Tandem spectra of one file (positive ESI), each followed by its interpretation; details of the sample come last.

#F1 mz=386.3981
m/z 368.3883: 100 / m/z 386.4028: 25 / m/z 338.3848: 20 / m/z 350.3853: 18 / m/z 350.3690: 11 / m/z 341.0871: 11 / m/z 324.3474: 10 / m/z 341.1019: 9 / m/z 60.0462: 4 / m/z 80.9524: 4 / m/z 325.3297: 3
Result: Ion formula probably C24H52NO2+. A better scan would help confirm this. Confidence 0.84. Observed at 33.5 min.
Fragment ions: 368.3883: C24H50NO+; 386.4028: C24H52NO2+ (precursor)

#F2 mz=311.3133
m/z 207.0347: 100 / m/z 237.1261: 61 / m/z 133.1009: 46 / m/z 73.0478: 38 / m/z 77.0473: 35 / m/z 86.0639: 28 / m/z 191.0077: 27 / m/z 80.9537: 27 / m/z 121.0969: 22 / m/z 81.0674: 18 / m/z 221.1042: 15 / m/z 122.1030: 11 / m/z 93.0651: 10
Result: Formula: undetermined. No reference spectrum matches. Observed at 33.5 min.

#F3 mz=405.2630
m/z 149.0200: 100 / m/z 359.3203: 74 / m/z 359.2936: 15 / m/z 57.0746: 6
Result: Ion formula probably C24H37O5+. Observed at 33.8 min.

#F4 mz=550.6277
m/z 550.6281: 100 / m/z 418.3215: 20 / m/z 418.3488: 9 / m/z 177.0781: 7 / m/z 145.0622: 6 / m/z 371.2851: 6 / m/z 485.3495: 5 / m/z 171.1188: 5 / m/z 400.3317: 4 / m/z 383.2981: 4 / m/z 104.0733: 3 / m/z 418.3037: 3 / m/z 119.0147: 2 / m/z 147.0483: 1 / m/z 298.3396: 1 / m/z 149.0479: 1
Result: Ion formula probably C38H80N+. Observed at 33.8 min.

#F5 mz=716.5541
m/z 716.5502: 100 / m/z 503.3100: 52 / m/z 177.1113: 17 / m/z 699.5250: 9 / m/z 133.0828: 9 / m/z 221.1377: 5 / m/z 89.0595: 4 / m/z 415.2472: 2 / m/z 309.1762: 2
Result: C36H78NO12+; most likely C36H74O12 as [M+NH4]+. No structure assigned. Likely class: Organooxygen compounds. Confidence 0.80. Observed at 33.8 min.
Candidates for C36H74O12 [M+NH4]+, with the chance of each: CCCCCCCCCCCCCCOCCOCCOCCOCCOCCOCCOCCOCCOCCOCCOCCO 0.53; none of these 0.47
Fragment ions: 89.0595: C4H9O2+; 177.1113: C8H17O4+; 221.1377: C10H21O5+; 503.3100: C22H47O12+; 699.5250: C36H75O12+; 716.5502: C36H78NO12+ (precursor)

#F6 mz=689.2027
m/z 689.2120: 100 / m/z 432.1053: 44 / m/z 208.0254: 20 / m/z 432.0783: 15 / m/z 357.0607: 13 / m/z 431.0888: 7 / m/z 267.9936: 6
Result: Ranked ion formulas (unconfirmed): C28H37N2O18+ (100% of fragment height). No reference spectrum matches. Observed at 33.9 min.

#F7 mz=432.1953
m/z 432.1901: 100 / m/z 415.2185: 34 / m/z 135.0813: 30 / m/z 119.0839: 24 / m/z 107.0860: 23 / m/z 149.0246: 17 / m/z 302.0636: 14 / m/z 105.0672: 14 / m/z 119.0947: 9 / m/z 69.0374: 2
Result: Low-mass fragments fit 135.0813 C9H11O+, 107.0860 C8H11+. Formula: undetermined. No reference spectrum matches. Observed at 34.0 min.

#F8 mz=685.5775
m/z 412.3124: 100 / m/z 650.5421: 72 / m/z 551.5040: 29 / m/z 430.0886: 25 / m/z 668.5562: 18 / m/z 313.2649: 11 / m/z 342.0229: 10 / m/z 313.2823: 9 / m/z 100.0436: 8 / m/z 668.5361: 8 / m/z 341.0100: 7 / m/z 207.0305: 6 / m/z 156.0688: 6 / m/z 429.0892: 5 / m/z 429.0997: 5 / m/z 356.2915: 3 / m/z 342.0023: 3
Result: Neutral losses: NH3 to 668.5562, H2O + NH3 to 650.5421. Formula: undetermined. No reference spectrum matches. Observed at 34.0 min.

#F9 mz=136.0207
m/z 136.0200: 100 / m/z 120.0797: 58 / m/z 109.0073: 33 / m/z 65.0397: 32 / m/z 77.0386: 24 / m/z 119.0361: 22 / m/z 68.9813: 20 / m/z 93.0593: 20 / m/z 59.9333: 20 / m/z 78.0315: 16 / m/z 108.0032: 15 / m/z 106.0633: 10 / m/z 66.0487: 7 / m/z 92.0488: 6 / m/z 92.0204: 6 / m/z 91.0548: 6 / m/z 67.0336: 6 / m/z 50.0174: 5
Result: Low-mass fragments fit 77.0386 C6H5+. Formula: undetermined. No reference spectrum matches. Observed at 34.1 min.

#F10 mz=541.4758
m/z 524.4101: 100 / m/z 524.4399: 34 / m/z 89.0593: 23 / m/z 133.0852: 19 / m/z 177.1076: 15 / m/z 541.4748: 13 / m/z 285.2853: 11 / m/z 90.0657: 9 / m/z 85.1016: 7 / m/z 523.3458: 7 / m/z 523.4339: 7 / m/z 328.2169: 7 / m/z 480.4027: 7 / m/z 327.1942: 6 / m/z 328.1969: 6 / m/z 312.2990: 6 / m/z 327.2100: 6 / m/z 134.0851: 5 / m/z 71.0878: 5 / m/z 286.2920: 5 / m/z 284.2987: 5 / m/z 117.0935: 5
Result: Low-mass fragments fit 89.0593 C4H9O2+, 85.1016 C6H13+. Formula: undetermined. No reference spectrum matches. Observed at 34.3 min.

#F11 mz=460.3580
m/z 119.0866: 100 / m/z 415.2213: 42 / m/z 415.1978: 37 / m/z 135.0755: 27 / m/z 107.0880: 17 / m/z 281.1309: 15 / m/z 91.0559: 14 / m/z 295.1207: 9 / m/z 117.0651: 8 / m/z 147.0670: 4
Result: Low-mass fragments fit 119.0866 C9H11+, 117.0651 C4H9N2O2+. Formula: undetermined. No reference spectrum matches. Observed at 34.4 min.

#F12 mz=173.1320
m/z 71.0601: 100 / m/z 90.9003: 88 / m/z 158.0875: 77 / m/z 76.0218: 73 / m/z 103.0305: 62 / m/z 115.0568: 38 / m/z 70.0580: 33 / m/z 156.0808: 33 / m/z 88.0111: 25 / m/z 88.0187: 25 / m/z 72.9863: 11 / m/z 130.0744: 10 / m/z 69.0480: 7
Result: Formula: undetermined. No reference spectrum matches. Observed at 34.4 min.

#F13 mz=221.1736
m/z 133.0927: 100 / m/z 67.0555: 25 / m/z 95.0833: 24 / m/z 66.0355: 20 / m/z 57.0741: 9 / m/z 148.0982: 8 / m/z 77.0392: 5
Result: Formula: undetermined. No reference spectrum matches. Observed at 34.4 min.

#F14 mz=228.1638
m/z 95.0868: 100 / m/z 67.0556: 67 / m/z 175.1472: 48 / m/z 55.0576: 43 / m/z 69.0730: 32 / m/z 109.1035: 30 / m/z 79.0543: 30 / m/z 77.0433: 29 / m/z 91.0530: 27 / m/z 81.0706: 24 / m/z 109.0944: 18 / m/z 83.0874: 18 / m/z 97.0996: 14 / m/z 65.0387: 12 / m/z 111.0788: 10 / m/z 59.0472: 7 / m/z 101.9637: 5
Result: Formula: undetermined. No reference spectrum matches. Observed at 34.4 min.

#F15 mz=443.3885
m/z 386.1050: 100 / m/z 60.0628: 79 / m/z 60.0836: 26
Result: Ion formula probably C30H51O2+. Observed at 34.5 min.

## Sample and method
Source given for the study: vinegar
Instrument: Agilent 5977B,  TripleTOF5600
Material: commercial vinegar
Project: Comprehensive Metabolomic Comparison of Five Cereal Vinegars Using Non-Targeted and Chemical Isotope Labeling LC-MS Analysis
